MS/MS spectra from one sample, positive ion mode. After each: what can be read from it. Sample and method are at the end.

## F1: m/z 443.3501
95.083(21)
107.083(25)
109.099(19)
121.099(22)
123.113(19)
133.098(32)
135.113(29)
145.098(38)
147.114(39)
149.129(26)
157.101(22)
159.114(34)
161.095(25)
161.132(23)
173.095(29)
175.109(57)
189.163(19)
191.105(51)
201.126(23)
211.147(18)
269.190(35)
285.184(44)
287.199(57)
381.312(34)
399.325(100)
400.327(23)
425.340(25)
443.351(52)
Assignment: Best ion formula, uncertain: C29H47O3+. This ion alone may not settle the call. It comes off at 5.7 min.

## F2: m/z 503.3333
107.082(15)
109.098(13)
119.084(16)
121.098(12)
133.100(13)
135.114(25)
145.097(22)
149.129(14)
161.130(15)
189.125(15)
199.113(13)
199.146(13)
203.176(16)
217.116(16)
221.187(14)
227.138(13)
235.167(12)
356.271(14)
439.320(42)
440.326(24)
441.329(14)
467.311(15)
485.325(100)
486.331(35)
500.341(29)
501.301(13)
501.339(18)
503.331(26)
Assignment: Best ion formula, uncertain: C28H48NaO6+. It comes off at 5.6 min.
Peaks:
189.125 = C11H18NaO+
199.113 = C14H15O+
221.187 = C13H26NaO+
235.167 = C13H24NaO2+
439.320 = C27H44NaO3+ (CH2O2 + H2O lost)
440.326 = C27H45NaO3+•
485.325 = C28H46NaO5+ (H2O lost)
503.331 = C28H48NaO6+ precursor

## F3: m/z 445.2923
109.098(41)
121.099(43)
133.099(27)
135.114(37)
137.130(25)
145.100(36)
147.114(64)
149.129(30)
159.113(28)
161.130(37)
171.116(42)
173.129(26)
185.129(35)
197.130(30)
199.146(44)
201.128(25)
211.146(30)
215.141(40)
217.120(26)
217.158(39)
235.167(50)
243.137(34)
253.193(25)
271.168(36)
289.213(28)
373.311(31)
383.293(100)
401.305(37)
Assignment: Best ion formula, uncertain: C27H41O5+. A better scan would help confirm this. Some main peaks are unassigned, so the spectrum may be mixed. It comes off at 5.1 min.

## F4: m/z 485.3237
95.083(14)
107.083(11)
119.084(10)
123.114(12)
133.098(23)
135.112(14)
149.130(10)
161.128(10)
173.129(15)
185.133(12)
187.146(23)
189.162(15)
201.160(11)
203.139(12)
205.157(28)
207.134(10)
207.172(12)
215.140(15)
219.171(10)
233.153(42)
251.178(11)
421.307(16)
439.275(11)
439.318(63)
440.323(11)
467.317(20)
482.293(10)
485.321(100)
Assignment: Losses from the precursor: CH2O2 to 439.318, CH2O2 + H2O to 421.307. Fragments with one fitting formula: 161.128 C7H17N2O2+, 135.112 C5H15N2O2+. It comes off at 5.4 min.

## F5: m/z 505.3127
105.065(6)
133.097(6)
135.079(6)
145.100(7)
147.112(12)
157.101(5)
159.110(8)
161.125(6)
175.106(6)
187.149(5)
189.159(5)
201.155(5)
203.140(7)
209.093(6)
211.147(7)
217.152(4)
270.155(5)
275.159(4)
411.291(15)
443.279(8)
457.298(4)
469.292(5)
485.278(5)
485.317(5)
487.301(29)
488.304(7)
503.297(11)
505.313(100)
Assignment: The ion is C27H46NaO7+. It comes off at 5.2 min.

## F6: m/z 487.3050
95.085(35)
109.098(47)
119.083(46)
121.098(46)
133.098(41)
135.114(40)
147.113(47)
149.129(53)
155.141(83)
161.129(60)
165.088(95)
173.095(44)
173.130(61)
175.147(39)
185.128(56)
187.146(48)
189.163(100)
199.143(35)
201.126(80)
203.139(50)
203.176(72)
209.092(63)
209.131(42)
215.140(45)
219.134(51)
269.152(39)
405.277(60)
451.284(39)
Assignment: Best ion formula, uncertain: C29H43O6+. A better scan would help confirm this. Some main peaks are unassigned, so the spectrum may be mixed. It comes off at 5.1 min.

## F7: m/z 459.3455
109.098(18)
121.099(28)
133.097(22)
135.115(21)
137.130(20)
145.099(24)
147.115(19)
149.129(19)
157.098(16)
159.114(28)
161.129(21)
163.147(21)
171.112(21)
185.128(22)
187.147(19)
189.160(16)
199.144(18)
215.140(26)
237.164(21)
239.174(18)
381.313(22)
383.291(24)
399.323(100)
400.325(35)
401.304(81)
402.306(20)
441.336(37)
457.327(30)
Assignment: The ion is C29H47O4+. A better scan would help confirm this. Some main peaks are unassigned, so the spectrum may be mixed. It comes off at 5.6 min.

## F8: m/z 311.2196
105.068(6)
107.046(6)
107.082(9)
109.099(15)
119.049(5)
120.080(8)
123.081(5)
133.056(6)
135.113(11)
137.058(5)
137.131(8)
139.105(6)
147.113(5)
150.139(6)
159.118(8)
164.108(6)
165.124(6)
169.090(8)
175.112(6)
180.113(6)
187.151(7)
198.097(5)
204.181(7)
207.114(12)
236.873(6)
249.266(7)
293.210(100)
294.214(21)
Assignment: C18H31O4+; most likely C18H30O4 as [M+H]+. No structure assigned. A better scan would help confirm this. It comes off at 5.9 min.
Peaks:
119.049 = C8H7O+ (C10H24O3 lost)
293.210 = C18H29O3+ (H2O lost)

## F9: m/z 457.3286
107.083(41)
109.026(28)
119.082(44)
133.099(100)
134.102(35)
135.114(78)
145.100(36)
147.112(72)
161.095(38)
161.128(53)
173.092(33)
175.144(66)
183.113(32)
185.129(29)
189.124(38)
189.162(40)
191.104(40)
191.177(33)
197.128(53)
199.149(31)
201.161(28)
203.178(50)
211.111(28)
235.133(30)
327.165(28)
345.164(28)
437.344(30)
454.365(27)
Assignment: The ion is C29H45O4+. A better scan would help confirm this. Some main peaks are unassigned, so the spectrum may be mixed. It comes off at 5.9 min.

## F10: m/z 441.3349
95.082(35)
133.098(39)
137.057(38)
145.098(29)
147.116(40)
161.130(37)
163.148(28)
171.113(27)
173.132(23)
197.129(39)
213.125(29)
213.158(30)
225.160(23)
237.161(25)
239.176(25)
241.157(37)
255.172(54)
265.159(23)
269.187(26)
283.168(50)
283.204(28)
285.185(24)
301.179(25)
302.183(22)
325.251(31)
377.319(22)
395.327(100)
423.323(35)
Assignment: The ion is C29H45O3+. A better scan would help confirm this. Some main peaks are unassigned, so the spectrum may be mixed. It comes off at 5.3 min.

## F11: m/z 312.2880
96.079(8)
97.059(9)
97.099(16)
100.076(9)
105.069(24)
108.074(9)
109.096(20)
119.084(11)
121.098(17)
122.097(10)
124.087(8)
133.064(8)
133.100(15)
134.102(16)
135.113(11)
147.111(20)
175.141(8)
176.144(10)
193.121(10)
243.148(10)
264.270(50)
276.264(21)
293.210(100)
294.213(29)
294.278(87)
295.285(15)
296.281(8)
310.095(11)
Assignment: The ion is C19H38NO2+. Some main peaks are unassigned, so the spectrum may be mixed. It comes off at 5.7 min.

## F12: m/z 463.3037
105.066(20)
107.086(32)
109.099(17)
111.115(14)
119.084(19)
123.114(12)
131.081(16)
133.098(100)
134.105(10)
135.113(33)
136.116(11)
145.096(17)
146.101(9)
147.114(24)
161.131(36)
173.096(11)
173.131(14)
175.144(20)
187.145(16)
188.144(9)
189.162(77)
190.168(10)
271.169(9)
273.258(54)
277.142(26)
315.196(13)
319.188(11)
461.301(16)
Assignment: Best ion formula, uncertain: C27H43O6+. Some main peaks are unassigned, so the spectrum may be mixed. It comes off at 5.3 min.

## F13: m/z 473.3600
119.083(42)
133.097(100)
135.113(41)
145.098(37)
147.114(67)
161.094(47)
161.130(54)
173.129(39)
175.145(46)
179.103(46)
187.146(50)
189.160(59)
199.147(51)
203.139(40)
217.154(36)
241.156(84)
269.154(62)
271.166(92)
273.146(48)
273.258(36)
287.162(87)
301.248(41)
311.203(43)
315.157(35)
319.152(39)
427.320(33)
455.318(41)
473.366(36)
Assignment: The ion is C30H49O4+. A better scan would help confirm this. Some main peaks are unassigned, so the spectrum may be mixed. It comes off at 5.4 min.

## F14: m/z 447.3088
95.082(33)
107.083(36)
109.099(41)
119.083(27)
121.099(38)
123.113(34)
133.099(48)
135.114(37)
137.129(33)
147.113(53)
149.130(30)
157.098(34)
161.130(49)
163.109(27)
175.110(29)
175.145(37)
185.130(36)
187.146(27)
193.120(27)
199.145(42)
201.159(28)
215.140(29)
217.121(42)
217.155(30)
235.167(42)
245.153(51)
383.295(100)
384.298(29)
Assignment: The ion is C27H43O5+. A better scan would help confirm this. Some main peaks are unassigned, so the spectrum may be mixed. It comes off at 5.2 min.

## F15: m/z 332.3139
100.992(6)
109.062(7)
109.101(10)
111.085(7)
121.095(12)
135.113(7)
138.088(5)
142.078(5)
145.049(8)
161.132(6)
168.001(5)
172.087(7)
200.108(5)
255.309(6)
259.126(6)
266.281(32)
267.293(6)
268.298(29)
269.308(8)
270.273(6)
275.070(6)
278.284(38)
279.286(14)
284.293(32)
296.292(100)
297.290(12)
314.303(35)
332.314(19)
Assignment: The ion is C19H42NO3+. A better scan would help confirm this. It comes off at 5.8 min.

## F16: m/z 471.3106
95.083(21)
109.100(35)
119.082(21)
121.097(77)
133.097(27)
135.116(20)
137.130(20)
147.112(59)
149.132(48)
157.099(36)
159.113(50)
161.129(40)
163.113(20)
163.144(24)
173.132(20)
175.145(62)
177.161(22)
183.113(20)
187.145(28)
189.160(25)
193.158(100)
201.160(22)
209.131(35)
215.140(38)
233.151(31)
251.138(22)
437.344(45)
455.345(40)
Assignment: The ion is C29H43O5+. Some main peaks are unassigned, so the spectrum may be mixed. It comes off at 5.9 min.

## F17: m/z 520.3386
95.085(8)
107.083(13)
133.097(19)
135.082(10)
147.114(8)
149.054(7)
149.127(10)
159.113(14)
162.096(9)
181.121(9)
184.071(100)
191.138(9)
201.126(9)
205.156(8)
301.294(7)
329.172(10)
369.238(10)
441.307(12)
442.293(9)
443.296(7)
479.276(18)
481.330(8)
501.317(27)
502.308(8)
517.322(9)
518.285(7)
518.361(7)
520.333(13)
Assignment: The ion is C26H51NO7P+. A better scan would help confirm this. It comes off at 5.8 min.

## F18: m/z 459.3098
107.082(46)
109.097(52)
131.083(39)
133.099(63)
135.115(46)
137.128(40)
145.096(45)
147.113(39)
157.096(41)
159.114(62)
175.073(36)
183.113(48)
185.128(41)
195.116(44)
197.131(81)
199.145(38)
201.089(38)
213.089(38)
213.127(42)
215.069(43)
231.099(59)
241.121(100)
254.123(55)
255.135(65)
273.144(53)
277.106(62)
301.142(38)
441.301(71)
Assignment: The ion is C28H43O5+. A better scan would help confirm this. Some main peaks are unassigned, so the spectrum may be mixed. It comes off at 5.8 min.

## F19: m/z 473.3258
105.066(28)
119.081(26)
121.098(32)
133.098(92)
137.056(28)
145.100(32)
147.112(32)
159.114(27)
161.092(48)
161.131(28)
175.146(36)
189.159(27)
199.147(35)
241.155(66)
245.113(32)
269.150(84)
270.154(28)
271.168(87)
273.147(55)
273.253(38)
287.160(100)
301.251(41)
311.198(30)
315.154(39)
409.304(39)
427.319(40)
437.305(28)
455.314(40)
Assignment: The ion is C29H45O5+. A better scan would help confirm this. Some main peaks are unassigned, so the spectrum may be mixed. It comes off at 5.5 min.

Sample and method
Species: Atta texana
MS platform: maXis
This injection: method: C18 reversed phase LC, maXis Q-TOF, ESI positive; extract: dichloromethane-methanol (2:1); setting: fungus garden layer D; material: fungus garden
Project: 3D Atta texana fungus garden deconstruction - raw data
